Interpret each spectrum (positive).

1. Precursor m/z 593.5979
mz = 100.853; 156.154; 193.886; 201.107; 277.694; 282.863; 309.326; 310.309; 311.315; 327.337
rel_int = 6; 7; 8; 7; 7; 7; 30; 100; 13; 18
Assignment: Tentative composition C38H77N2O2+. This spectrum alone may not be enough to confirm it. RT 651 s.

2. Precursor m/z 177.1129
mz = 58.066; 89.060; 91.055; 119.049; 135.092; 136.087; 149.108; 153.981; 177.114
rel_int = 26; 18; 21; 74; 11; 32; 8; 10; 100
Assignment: Tentative composition C9H13N4+. RT 827 s.

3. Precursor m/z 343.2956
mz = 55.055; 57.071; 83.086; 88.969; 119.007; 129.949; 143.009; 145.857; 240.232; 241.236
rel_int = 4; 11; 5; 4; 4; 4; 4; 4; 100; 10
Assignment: Tentative composition C19H39N2O3+. This spectrum alone may not be enough to confirm it. RT 618 s.
Peak formulas, by exact mass: 57.071 C4H9+; 83.086 C6H11+; 240.232 C15H30NO+ loss of C4H9NO2

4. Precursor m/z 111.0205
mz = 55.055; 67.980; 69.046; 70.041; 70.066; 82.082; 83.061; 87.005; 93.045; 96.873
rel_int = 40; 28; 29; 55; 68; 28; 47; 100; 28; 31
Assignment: No formula scored well. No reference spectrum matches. RT 643 s.

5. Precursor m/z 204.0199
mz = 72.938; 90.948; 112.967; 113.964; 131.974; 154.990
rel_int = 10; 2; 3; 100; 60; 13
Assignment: Reads as inorganic or metal-containing ion. RT 837 s.

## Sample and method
Species named by the depositors: Rattus norvegicus
Acquired on: Q Exactive
Run details: method: wash method
Dataset: ONR Primary - Stool and Plasma
MassIVE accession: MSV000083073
